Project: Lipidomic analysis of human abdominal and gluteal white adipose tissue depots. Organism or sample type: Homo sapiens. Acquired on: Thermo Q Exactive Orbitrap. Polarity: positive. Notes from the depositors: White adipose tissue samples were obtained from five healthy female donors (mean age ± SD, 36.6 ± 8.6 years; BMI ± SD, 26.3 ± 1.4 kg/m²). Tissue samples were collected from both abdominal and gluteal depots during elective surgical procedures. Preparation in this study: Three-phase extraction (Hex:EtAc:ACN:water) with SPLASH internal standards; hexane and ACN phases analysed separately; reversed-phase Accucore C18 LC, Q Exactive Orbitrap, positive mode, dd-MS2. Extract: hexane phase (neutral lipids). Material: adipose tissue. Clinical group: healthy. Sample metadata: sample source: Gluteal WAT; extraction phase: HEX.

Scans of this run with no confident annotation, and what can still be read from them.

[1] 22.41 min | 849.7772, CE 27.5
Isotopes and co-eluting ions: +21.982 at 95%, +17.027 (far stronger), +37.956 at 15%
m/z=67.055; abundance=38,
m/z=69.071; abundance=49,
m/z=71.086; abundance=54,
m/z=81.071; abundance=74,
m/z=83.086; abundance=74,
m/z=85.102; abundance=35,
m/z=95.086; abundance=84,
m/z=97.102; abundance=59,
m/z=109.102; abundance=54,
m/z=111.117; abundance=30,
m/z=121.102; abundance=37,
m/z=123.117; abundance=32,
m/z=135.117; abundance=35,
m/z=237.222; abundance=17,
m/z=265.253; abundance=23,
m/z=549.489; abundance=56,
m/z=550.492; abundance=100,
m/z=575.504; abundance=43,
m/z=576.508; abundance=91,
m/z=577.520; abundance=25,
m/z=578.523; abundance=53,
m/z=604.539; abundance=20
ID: Composition C53H102NO6+; not identified further. The selected precursor is its M+1 isotope peak. Estimated probability 0.98.

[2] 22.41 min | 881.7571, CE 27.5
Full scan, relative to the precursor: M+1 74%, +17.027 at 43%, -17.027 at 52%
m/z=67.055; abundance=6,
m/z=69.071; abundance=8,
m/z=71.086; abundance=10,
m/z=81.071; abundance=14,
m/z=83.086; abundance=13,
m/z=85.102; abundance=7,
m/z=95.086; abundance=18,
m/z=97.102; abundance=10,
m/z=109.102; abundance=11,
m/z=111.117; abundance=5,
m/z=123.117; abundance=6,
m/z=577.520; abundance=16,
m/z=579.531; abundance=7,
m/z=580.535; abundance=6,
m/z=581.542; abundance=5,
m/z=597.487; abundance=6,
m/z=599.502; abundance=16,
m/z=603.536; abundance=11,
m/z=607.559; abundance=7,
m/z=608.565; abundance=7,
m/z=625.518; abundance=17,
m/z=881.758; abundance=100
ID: C55H102NaO6+; most likely C55H102O6 as [M+Na]+. No structure assigned. Class: Glycerolipids. Estimated probability 0.88.
Annotated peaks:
881.758 precursor
625.518 C39H70NaO4+
599.502 C37H68NaO4+
597.487 C37H66NaO4+
111.117 C8H15+
109.102 C8H13+
97.102 C7H13+
95.086 C7H11+
85.102 C6H13+
83.086 C6H11+
81.071 C6H9+
71.086 C5H11+
69.071 C5H9+
67.055 C5H7+

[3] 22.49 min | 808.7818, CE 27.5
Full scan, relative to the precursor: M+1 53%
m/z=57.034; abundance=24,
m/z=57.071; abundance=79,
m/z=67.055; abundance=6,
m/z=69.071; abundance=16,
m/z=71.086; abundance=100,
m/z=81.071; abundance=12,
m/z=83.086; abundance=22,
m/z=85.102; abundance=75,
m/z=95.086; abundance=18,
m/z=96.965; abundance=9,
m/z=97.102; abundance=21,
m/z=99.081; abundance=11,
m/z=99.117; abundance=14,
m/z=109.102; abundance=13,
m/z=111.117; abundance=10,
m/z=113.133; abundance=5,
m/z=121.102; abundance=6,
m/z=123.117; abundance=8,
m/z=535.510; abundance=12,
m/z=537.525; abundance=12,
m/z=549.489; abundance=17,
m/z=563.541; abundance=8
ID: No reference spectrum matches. No formula scored well. Small ions: 113.133 C8H17+, 111.117 C8H15+, 109.102 C8H13+, 99.117 C7H15+, 99.081 C6H11O+, 97.102 C7H13+, 95.086 C7H11+, 85.102 C6H13+, 83.086 C6H11+, 81.071 C6H9+, 71.086 C5H11+, 69.071 C5H9+, 67.055 C5H7+.

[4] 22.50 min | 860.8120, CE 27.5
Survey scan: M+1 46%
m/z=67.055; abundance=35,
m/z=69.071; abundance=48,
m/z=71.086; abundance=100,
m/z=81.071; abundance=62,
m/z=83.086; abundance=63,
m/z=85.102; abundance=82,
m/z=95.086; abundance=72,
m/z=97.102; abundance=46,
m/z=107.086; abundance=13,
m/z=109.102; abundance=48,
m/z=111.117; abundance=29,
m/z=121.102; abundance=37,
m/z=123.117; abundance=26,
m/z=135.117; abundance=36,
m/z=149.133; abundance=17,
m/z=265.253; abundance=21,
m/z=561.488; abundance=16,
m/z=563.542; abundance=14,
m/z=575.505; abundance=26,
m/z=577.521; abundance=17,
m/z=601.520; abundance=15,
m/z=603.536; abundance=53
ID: C55H106NO5+; most likely C55H102O5 as [M+NH4]+. No structure assigned. Estimated probability 0.80.
Annotated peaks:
603.536 C39H71O4+
577.521 C37H69O4+
575.505 C37H67O4+
563.542 C37H71O3+
265.253 C18H33O+
111.117 C8H15+
109.102 C8H13+
107.086 C8H11+
97.102 C7H13+
95.086 C7H11+
85.102 C6H13+
83.086 C6H11+
81.071 C6H9+
71.086 C5H11+
69.071 C5H9+
67.055 C5H7+

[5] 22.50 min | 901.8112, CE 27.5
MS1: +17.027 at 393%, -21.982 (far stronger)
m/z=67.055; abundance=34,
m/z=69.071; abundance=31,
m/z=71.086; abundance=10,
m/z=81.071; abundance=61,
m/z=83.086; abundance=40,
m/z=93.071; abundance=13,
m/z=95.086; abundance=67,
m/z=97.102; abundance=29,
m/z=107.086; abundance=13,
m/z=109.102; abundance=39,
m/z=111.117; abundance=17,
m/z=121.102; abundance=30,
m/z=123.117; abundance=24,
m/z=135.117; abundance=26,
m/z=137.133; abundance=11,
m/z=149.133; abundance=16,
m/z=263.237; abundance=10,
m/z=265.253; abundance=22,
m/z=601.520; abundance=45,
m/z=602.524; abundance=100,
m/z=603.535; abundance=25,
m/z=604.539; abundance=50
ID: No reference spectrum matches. No formula scored well. Small ions: 111.117 C8H15+, 109.102 C8H13+, 107.086 C8H11+, 97.102 C7H13+, 95.086 C7H11+, 93.071 C7H9+, 83.086 C6H11+, 81.071 C6H9+, 71.086 C5H11+, 69.071 C5H9+, 67.055 C5H7+.

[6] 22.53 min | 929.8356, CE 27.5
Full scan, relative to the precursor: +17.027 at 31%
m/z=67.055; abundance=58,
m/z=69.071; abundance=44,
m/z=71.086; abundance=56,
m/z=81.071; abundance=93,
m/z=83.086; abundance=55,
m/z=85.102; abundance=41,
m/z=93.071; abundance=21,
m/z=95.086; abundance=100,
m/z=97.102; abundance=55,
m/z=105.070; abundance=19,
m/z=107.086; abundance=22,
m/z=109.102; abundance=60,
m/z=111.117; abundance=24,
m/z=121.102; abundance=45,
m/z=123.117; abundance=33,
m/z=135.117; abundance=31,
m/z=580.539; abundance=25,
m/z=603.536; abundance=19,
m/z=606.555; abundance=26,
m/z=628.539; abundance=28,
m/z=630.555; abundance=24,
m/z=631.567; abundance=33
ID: Tentative composition C59H110NO6+.

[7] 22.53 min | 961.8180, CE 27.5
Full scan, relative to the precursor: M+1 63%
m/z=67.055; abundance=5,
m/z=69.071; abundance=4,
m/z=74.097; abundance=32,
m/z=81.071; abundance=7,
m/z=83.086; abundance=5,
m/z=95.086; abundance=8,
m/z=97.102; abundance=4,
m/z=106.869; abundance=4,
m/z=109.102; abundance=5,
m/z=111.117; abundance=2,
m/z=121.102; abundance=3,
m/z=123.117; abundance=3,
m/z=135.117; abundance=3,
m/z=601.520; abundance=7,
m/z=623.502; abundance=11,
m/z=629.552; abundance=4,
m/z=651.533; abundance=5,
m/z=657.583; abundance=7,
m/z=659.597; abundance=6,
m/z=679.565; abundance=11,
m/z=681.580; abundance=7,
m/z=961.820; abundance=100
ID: Composition C61H110NaO6+; not identified further. Class: Glycerolipids. Estimated probability 0.93.
Annotated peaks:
961.820 precursor
681.580 C43H78NaO4+
679.565 C43H76NaO4+
659.597 C41H80NaO4+
623.502 C39H68NaO4+
601.520 C37H70NaO4+
111.117 C8H15+
109.102 C8H13+
97.102 C7H13+
95.086 C7H11+
83.086 C6H11+
81.071 C6H9+
69.071 C5H9+
67.055 C5H7+

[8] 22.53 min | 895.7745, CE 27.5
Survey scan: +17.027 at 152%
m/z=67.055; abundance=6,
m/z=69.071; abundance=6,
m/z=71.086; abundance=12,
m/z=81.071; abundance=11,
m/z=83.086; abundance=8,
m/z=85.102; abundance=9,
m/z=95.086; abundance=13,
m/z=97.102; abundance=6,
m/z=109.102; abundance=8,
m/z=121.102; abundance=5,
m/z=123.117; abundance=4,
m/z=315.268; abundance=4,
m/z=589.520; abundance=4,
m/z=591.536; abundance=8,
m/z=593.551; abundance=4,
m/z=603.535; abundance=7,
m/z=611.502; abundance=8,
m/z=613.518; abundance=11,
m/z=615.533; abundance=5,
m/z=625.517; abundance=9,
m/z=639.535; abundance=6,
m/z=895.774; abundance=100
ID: C56H104NaO6+; most likely C56H104O6 as [M+Na]+. No structure assigned. Class: Glycerolipids. A better scan would help confirm this. Estimated probability 0.85.
Annotated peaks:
895.774 precursor
639.535 C40H72NaO4+
615.533 C38H72NaO4+
613.518 C38H70NaO4+
611.502 C38H68NaO4+
603.535 C37H72NaO4+
589.520 C36H70NaO4+
315.268 C20H36NaO+
109.102 C8H13+
97.102 C7H13+
95.086 C7H11+
85.102 C6H13+
83.086 C6H11+
81.071 C6H9+
71.086 C5H11+
69.071 C5H9+
67.055 C5H7+

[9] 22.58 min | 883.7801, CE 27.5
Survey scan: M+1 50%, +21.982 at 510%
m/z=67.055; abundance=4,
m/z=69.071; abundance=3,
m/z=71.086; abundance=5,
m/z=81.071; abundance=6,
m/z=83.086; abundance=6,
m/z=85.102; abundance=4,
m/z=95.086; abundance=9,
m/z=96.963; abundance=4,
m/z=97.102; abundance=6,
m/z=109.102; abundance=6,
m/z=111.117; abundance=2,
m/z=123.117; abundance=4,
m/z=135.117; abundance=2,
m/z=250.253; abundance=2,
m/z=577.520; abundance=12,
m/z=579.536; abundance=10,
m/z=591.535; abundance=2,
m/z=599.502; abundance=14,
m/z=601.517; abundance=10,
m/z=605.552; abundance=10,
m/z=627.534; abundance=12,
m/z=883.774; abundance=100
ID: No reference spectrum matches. No formula scored well. Small ions: 111.117 C8H15+, 109.102 C8H13+, 97.102 C7H13+, 95.086 C7H11+, 85.102 C6H13+, 83.086 C6H11+, 81.071 C6H9+, 71.086 C5H11+, 69.071 C5H9+, 67.055 C5H7+.

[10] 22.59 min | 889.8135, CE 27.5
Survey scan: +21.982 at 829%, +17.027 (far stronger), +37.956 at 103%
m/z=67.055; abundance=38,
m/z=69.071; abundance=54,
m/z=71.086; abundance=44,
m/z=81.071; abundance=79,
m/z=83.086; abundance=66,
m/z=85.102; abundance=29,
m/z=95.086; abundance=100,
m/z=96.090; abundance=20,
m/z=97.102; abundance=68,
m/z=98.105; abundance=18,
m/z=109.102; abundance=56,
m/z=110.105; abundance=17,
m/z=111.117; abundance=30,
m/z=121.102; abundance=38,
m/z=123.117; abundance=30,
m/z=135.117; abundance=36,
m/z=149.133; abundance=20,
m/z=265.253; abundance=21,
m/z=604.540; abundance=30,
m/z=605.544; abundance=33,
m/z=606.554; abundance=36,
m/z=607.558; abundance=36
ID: Tentative composition C57H107O6+.

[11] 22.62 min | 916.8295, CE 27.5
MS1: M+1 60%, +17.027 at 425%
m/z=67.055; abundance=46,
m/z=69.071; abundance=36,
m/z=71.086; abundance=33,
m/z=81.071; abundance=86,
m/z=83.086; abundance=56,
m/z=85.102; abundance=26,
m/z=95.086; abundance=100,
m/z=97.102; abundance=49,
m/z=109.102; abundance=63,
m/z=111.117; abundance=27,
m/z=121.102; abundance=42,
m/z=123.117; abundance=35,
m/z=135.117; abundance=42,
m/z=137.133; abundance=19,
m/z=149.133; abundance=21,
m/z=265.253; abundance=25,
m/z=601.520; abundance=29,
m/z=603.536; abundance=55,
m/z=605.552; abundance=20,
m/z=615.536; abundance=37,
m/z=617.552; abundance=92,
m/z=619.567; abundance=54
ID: Tentative composition C58H108NO6+. The selected precursor is its M+2 isotope peak. Estimated probability 0.52.

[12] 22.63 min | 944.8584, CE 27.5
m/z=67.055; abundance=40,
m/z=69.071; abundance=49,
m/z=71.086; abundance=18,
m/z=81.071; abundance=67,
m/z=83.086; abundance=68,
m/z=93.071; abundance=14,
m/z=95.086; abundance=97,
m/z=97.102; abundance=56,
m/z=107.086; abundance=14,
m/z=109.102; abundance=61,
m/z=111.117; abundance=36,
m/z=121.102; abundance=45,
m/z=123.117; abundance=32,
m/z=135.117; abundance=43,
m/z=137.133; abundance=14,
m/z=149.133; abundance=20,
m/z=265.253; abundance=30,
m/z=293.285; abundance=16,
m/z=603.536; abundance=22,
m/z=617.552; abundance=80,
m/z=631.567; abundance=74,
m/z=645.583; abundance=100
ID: Tentative composition C60H112NO6+.

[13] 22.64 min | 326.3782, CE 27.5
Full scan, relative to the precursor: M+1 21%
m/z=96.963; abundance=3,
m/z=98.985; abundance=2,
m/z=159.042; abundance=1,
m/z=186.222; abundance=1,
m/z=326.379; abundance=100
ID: Tentative composition C22H48N+.

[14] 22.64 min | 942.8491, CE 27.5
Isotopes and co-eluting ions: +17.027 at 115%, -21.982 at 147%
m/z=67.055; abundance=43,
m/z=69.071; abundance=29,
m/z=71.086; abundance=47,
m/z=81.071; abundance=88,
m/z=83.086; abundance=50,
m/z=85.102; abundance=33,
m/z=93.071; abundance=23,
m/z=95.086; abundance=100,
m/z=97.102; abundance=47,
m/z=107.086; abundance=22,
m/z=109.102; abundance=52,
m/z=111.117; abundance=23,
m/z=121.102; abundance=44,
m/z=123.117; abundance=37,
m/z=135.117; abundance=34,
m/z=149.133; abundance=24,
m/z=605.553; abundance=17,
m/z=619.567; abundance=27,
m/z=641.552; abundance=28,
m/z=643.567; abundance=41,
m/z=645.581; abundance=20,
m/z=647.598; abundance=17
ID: C60H112NO6+; most likely C60H108O6 as [M+NH4]+. No structure assigned. Estimated probability 0.81.
Annotated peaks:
647.598 C42H79O4+
641.552 C42H73O4+
605.553 C39H73O4+
111.117 C8H15+
109.102 C8H13+
107.086 C8H11+
97.102 C7H13+
95.086 C7H11+
93.071 C7H9+
85.102 C6H13+
83.086 C6H11+
81.071 C6H9+
71.086 C5H11+
69.071 C5H9+
67.055 C5H7+

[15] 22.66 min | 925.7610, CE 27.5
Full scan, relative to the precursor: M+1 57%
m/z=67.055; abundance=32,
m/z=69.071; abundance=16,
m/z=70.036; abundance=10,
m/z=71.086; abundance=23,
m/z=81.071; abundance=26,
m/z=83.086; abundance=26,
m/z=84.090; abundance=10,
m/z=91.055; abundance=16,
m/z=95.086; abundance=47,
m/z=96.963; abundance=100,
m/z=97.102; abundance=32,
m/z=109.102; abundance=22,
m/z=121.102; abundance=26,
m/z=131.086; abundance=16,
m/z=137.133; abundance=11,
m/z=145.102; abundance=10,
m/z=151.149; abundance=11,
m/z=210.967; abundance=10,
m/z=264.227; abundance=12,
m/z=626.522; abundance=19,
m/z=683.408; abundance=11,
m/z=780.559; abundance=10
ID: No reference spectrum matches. No formula scored well. Small ions: 151.149 C11H19+, 145.102 C11H13+, 131.086 C10H11+, 109.102 C8H13+, 97.102 C7H13+, 95.086 C7H11+, 91.055 C7H7+, 83.086 C6H11+, 81.071 C6H9+, 71.086 C5H11+, 69.071 C5H9+, 67.055 C5H7+. Often a marker: 91.055 (benzyl or tropylium); isomers are possible.

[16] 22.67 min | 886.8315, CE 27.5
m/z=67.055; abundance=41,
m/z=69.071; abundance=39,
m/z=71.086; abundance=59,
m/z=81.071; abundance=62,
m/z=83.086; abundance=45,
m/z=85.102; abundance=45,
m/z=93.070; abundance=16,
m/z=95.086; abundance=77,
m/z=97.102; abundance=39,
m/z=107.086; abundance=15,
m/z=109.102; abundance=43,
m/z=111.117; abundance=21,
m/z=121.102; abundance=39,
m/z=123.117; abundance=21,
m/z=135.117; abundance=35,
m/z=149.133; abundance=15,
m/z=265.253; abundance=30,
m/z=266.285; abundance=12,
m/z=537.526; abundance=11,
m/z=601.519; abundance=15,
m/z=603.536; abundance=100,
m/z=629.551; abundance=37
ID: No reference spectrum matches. No formula scored well. Small ions: 111.117 C8H15+, 109.102 C8H13+, 107.086 C8H11+, 97.102 C7H13+, 95.086 C7H11+, 93.070 C7H9+, 85.102 C6H13+, 83.086 C6H11+, 81.071 C6H9+, 71.086 C5H11+, 69.071 C5H9+, 67.055 C5H7+.

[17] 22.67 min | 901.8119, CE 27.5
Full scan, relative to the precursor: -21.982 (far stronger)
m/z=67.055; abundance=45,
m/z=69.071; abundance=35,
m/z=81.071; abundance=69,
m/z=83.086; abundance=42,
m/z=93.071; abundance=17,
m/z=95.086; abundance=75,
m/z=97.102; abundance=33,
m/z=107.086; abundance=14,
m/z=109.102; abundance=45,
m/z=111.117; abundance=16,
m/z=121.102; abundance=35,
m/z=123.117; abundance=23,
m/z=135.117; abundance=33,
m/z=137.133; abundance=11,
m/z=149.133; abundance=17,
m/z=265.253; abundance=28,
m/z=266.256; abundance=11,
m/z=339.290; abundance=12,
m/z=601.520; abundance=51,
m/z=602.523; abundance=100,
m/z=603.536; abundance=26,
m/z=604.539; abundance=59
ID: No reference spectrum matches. No formula scored well. Small ions: 111.117 C8H15+, 109.102 C8H13+, 107.086 C8H11+, 97.102 C7H13+, 95.086 C7H11+, 93.071 C7H9+, 83.086 C6H11+, 81.071 C6H9+, 69.071 C5H9+, 67.055 C5H7+.

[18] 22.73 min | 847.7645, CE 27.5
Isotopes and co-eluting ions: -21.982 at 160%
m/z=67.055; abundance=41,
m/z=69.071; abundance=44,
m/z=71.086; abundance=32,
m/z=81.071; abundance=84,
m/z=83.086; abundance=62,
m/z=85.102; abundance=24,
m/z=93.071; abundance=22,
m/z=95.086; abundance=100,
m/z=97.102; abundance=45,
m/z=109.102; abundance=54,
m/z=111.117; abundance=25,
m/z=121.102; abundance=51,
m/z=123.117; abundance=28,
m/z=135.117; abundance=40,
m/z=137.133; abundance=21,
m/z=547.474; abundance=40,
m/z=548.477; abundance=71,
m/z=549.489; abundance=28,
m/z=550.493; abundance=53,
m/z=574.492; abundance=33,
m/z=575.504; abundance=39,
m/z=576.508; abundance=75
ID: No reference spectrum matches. No formula scored well. Small ions: 111.117 C8H15+, 109.102 C8H13+, 97.102 C7H13+, 95.086 C7H11+, 93.071 C7H9+, 85.102 C6H13+, 83.086 C6H11+, 81.071 C6H9+, 71.086 C5H11+, 69.071 C5H9+, 67.055 C5H7+.

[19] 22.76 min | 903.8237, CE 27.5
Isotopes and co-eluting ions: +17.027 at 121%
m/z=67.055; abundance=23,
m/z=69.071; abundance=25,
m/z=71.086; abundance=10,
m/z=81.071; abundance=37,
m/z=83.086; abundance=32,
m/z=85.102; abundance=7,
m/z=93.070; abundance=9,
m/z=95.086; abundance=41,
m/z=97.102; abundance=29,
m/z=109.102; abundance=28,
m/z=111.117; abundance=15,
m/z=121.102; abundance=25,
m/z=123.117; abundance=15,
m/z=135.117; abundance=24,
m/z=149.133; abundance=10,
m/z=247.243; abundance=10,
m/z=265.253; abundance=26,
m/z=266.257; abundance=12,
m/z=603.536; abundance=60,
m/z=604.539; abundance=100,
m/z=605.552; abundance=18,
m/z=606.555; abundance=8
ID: Composition C57H108NO6+; not identified further. The selected precursor is its M+1 isotope peak. Estimated probability 0.96.

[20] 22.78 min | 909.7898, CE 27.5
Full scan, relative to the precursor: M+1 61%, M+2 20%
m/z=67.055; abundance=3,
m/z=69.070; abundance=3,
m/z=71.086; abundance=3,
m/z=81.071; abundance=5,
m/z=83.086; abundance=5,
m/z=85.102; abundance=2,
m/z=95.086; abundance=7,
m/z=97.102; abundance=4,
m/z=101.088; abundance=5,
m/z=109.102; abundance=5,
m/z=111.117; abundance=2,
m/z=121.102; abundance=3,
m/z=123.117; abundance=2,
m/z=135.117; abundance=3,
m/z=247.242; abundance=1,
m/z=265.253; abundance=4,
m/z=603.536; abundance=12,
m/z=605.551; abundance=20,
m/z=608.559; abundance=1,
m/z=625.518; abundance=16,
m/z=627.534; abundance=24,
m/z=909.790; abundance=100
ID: C57H106NaO6+; most likely C57H106O6 as [M+Na]+. No structure assigned. Class: Glycerolipids. Estimated probability 0.89.
Annotated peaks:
909.790 precursor
627.534 C39H72NaO4+
625.518 C39H70NaO4+
265.253 C18H33O+
247.242 C18H31+
111.117 C8H15+
109.102 C8H13+
97.102 C7H13+
95.086 C7H11+
85.102 C6H13+
83.086 C6H11+
81.071 C6H9+
71.086 C5H11+
69.070 C5H9+
67.055 C5H7+

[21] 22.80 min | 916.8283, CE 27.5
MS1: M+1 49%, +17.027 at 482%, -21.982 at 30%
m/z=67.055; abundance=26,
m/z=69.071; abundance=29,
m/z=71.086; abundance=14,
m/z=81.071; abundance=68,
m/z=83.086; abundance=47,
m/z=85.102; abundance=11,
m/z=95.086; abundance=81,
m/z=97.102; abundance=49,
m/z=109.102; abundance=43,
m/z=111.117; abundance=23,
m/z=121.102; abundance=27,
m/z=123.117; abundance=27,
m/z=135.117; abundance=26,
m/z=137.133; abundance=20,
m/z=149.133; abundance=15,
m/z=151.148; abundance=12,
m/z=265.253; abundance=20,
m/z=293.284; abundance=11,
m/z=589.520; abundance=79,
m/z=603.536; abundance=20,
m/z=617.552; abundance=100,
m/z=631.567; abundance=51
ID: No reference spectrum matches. No formula scored well. Small ions: 151.148 C11H19+, 111.117 C8H15+, 109.102 C8H13+, 97.102 C7H13+, 95.086 C7H11+, 85.102 C6H13+, 83.086 C6H11+, 81.071 C6H9+, 71.086 C5H11+, 69.071 C5H9+, 67.055 C5H7+.

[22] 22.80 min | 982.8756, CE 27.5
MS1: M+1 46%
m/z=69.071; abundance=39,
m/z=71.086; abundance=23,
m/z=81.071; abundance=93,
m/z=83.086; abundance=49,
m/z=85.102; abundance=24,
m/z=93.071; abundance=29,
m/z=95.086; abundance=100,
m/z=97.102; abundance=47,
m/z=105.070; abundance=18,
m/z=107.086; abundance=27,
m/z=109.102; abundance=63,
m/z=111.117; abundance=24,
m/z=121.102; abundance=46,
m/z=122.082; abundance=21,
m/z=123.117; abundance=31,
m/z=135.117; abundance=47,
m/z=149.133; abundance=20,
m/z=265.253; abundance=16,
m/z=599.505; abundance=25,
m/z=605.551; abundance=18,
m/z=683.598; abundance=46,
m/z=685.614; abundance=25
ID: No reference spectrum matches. No formula scored well. Small ions: 122.082 C4H12NO3+, 111.117 C8H15+, 109.102 C8H13+, 107.086 C8H11+, 105.070 C8H9+, 97.102 C7H13+, 95.086 C7H11+, 93.071 C7H9+, 85.102 C6H13+, 83.086 C6H11+, 81.071 C6H9+, 71.086 C5H11+, 69.071 C5H9+.
